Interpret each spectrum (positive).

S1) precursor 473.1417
103.038	24	C4H7O3+
123.117	84	C9H15+
131.049	39	C9H7O+
159.065	96	C7H11O4+
216.123	372
425.121	111	C21H22NaO8+ (loss of CH4O2)
443.132	230	C21H24NaO9+ (loss of CH2O)
444.134	41
455.133	33	C22H24NaO9+ (loss of H2O)
473.141	999	C22H26NaO10+ (precursor)
Best ion formula, uncertain: C22H26NaO10+. This spectrum alone may not be enough to confirm it. Estimated probability 0.70. tR 2.3 min.
Possible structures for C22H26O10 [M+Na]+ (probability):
- COc1cc(C(=O)C(CO)Oc2c(OC)cc(C(=O)CCO)cc2OC)cc(OC)c1O (in silico): 10%
- other: 90%

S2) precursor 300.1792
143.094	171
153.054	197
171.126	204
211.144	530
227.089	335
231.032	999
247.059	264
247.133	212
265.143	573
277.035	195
Mass differences fit H2O + NH3 to 265.143. tR 2.0 min.

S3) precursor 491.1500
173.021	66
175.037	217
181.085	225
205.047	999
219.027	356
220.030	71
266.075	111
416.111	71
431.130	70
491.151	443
Ranked ion formulas (unconfirmed): C22H28NaO11+ (score 0.09, explains 82%). tR 2.2 min.

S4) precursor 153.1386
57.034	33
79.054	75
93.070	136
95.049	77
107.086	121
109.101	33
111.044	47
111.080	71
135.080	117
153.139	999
Best ion formula, uncertain: C9H17N2+. tR 1.9 min.

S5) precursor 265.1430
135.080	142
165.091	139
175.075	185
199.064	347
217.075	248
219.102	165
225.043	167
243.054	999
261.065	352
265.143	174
Best ion formula, uncertain: C15H21O4+. This spectrum alone may not be enough to confirm it. Some main peaks are unassigned, so the spectrum may be mixed. tR 2.0 min.

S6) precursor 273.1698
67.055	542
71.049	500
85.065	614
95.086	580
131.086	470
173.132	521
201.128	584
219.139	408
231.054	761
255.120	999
Mass differences fit 3 H2O to 219.139. By mass alone: 95.086 C7H11+, 67.055 C5H7+. tR 2.3 min.

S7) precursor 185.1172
57.034	398	C3H5O+
71.049	240	C4H7O+
84.960	530
88.076	328
93.070	268	C7H9+ (loss of C3H8O3)
107.086	553	C8H11+ (loss of C2H6O3)
109.029	999
121.101	501	C9H13+ (loss of CH2O2 + H2O)
149.096	529	C10H13O+ (loss of 2 H2O)
167.107	386	C10H15O2+ (loss of H2O)
Ion C10H17O3+, likely [M+H]+ of C10H16O3; structure open. Estimated probability 0.73. tR 2.1 min.
Possible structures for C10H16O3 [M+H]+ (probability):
- CCCC1OC(C)C2COC(=O)C12: 11%
- CCCC1OC(C)C2C(=O)OCC12: 8%
- 1,6,6-trimethyl-2,7-dioxabicyclo[3.2.2]nonan-3-one, CC12CCC(CC(=O)O1)C(C)(C)O2: 4%
- other: 77%

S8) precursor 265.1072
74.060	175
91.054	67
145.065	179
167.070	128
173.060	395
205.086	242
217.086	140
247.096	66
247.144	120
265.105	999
Mass differences fit H2O to 247.096, C2H4O2 to 205.086. By mass alone: 91.054 C7H7+, 74.060 C3H8NO+. Often a marker: 91.054 (benzyl or tropylium); isomers are possible. tR 2.0 min.

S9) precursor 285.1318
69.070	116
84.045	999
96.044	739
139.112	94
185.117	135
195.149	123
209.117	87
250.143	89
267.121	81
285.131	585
By mass alone: 84.045 C4H6NO+, 69.070 C5H9+. Often a marker: 84.045 (glutamate or glutamine fragment); isomers are possible. tR 2.3 min.

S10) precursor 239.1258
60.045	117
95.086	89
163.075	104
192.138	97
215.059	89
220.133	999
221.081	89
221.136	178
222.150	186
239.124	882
Composition C11H20NaO4+; not identified further. This ion alone may not settle the call. tR 2.2 min.

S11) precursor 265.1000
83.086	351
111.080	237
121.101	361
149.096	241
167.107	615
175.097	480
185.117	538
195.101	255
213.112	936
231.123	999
By mass alone: 121.101 C9H13+, 83.086 C6H11+. tR 2.3 min.

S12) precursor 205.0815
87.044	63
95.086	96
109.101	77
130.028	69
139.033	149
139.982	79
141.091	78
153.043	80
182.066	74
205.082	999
By mass alone: 87.044 C4H7O2+. tR 2.3 min.

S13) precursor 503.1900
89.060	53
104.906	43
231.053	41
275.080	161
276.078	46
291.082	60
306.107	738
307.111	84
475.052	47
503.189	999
Composition C26H31O10+; not identified further. A better scan would help confirm this. tR 2.3 min.

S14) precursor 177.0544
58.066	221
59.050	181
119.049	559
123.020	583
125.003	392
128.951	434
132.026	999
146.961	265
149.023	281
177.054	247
Best ion formula, uncertain: C10H9O3+. Some main peaks are unassigned, so the spectrum may be mixed. tR 2.1 min.

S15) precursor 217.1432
55.055	602	C4H7+
79.054	399	C6H7+
83.086	403	C6H11+
97.101	999	C7H13+
107.086	462	C8H11+
125.096	836	C8H13O+ (loss of C3H8O3)
153.091	875	C9H13O2+ (loss of C2H8O2)
155.070	474	C8H11O3+ (loss of C3H10O)
173.081	373	C8H13O4+ (loss of C3H8)
217.143	912	C11H21O4+ (precursor)
Tentatively the lipid MG 8:1 (C11H20O4, [M+H]+). Estimated probability 0.53. tR 2.2 min.

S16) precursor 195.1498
81.045	152	C4H5N2+
81.070	16	C6H9+
89.060	14
93.070	18	C7H9+
113.964	21
121.101	17	C9H13+ (loss of C2H6N2O)
149.096	19	C10H13O+ (loss of CH6N2)
177.091	14
177.139	44	C11H17N2+ (loss of H2O)
195.149	999	C11H19N2O+ (precursor)
Best ion formula, uncertain: C11H19N2O+. Estimated probability 0.59. tR 2.3 min.

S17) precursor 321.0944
81.070	35	C6H9+
121.065	33	C8H9O+
123.081	42	C8H11O+
149.096	55	C10H13O+
246.050	128	C8H10N2O7+•
251.128	33
261.184	106
269.137	97
287.150	35
321.095	999	C11H17N2O9+ (precursor)
Best ion formula, uncertain: C11H17N2O9+. This spectrum alone may not be enough to confirm it. Estimated probability 0.60. tR 2.4 min.

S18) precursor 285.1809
75.044	18
165.139	12
193.134	266	C11H17N2O+ (loss of C3H8O3)
194.137	33
211.144	999	C11H19N2O2+ (loss of C3H6O2)
212.148	131
249.160	13
267.170	43	C14H23N2O3+ (loss of H2O)
285.181	110	C14H25N2O4+ (precursor)
Best ion formula, uncertain: C14H25N2O4+. Estimated probability 0.69. tR 1.9 min.
Possible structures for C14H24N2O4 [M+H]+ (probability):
- Conflamide G, CCOC(=O)C1(C(C)CC)NN=C(C(C)CC)C(=O)O1: 13%
- other: 87%

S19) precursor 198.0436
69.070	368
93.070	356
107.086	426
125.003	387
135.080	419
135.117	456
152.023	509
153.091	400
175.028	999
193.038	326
By mass alone: 93.070 C7H9+, 69.070 C5H9+. tR 2.4 min.

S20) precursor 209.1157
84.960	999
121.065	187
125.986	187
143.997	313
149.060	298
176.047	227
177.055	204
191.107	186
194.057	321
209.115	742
Best ion formula, uncertain: C12H17O3+. A better scan would help confirm this. tR 2.4 min.

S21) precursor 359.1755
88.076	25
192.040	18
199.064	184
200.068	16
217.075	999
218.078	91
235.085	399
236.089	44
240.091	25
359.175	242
Likely metal adduct ion. Estimated probability 0.77. tR 2.3 min.

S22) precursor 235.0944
74.060	283
81.070	305	C6H9+
95.086	314	C7H11+
107.049	295	C7H7O+
121.101	274	C9H13+
154.123	416
179.107	336
181.122	476
217.107	353
235.095	999	C11H16NaO4+ (precursor)
Ion C11H16NaO4+, likely [M+Na]+ of C11H16O4; structure open. This ion alone may not settle the call. Estimated probability 0.78. tR 2.2 min.

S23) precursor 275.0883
119.086	97	C9H11+
121.065	94	C8H9O+
147.080	150	C10H11O+
175.076	90	C11H11O2+
193.086	131	C11H13O3+ (loss of C2H3NaO2)
203.070	112	C12H11O3+ (loss of CH5NaO2)
203.179	133
221.081	106	C12H13O4+ (loss of CH3NaO)
241.107	92
275.089	999	C13H16NaO5+ (precursor)
Best ion formula, uncertain: C13H16NaO5+. This ion alone may not settle the call. Estimated probability 0.79. tR 2.2 min.

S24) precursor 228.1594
73.029	461	C3H5O2+
119.086	509	C9H11+
140.047	487	C7H8O3+•
147.081	998	C10H11O+ (loss of C2H11NO2)
155.070	956	C8H11O3+ (loss of C4H11N)
165.091	960	C10H13O2+ (loss of C2H9NO)
167.070	437
181.050	999
209.081	320
210.149	350	C12H20NO2+ (loss of H2O)
Best ion formula, uncertain: C12H22NO3+. Estimated probability 0.67. tR 2.0 min.

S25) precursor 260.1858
99.044	379	C5H7O2+
107.086	330	C8H11+
123.081	999	C8H11O+
149.097	428	C10H13O+
151.075	353
161.096	264	C11H13O+ (loss of C2H13NO3)
167.107	339	C10H15O2+ (loss of C3H11NO2)
225.115	255
225.149	681	C13H21O3+ (loss of H2O + NH3)
243.123	469
Best ion formula, uncertain: C13H26NO4+. Estimated probability 0.87. tR 1.9 min.

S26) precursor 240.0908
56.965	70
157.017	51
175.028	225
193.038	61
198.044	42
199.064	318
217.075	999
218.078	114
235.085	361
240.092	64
Likely metal adduct ion. Estimated probability 0.56. tR 2.3 min.

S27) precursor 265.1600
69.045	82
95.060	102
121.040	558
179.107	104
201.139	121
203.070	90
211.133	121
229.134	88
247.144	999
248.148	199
Unassigned. tR 2.4 min.

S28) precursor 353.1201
189.052	35	C9H10NaO3+
247.097	35	C14H15O4+
248.067	297
249.070	43
269.034	335
287.042	84
321.094	472	C14H18NaO7+ (loss of CH4O)
322.097	44
325.061	60
353.121	999	C15H22NaO8+ (precursor)
Best ion formula, uncertain: C15H22NaO8+. A better scan would help confirm this. Estimated probability 0.84. tR 2.0 min.

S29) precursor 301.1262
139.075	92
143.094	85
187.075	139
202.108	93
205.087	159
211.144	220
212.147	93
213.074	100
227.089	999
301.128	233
Unassigned. tR 2.1 min.

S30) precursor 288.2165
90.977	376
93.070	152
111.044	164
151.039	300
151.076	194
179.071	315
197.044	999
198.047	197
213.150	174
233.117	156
Best ion formula, uncertain: C15H30NO4+. This spectrum alone may not be enough to confirm it. Some main peaks are unassigned, so the spectrum may be mixed. tR 2.0 min.

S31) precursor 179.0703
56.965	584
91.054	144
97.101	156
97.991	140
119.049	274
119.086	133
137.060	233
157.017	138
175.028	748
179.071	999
Ion C10H11O3+, likely [M+H]+ of C10H10O3; structure open. tR 2.3 min.

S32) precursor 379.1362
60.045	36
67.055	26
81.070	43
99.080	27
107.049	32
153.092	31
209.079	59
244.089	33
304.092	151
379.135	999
By mass alone: 81.070 C6H9+, 67.055 C5H7+, 60.045 C2H6NO+. tR 2.0 min.

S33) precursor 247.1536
124.087	665
133.101	448	C10H13+
159.081	567	C11H11O+ (loss of CH12O4)
169.122	999	C10H17O2+ (loss of C2H6O3)
172.133	586
177.091	878	C11H13O2+ (loss of CH10O3)
193.086	881
211.097	728
211.132	475	C12H19O3+ (loss of 2 H2O)
213.112	866	C11H17O4+ (loss of CH6O)
Best ion formula, uncertain: C12H23O5+. Estimated probability 0.66. tR 2.2 min.

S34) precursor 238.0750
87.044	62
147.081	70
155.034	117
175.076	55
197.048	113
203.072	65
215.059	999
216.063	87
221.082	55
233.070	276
By mass alone: 87.044 C4H7O2+. tR 2.4 min.

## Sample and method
Instrument: Q Exactive
Preparation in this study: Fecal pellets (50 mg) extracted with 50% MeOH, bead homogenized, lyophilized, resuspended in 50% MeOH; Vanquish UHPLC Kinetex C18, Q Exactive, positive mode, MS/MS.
Material: bedding
Run type: medium control
Title: ONR RatStudy
Accession: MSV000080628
